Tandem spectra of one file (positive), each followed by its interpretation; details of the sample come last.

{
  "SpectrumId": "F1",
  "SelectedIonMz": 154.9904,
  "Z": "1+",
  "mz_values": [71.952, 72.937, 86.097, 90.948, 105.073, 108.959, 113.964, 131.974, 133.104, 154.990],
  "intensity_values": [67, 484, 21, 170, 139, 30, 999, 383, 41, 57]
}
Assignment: Likely inorganic or metal-containing ion. Estimated probability 0.80. Retention 305 s.

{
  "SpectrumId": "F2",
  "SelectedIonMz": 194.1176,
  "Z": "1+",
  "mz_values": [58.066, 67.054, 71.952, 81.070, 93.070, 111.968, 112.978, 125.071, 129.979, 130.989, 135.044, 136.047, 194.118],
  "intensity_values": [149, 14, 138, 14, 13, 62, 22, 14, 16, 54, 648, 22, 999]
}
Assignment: C11H16NO2+; most likely C11H16NO2 as [M]+. No structure assigned. Estimated probability 0.80. Retention 307 s.
Peak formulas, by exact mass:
  m/z 58.066 C3H8N+
  m/z 135.044 C8H7O2+
  m/z 194.118 precursor
Ranked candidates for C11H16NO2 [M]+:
  (4-carboxyphenyl)methyl-trimethylazanium, C[N+](C)(C)Cc1ccc(C(=O)O)cc1, p=48%
  (3-carboxyphenyl)methyl-trimethylazanium, C[N+](C)(C)Cc1cccc(C(=O)O)c1, p=3%
  not listed, p=49%

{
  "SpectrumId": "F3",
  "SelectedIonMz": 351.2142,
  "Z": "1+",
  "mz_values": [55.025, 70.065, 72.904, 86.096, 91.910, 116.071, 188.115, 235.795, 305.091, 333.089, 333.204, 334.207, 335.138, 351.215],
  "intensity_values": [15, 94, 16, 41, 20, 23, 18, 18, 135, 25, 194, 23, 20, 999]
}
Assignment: Mass differences fit H2O to 333.204. Small ions: 116.071 C5H10NO2+, 86.096 C5H12N+, 70.065 C4H8N+. Often a marker: 86.096 (leucine or isoleucine immonium), 70.065 (proline immonium); isomers are possible. No confident formula. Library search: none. Retention 310 s.

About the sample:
Source: Escherichia coli
Mass spectrometer: Q Exactive
Preparation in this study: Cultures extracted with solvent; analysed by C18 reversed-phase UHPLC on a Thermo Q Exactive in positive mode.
Method: C18 RP-UHPLC positive, Q Exactive
Study: cheese cultures - Jan 2018
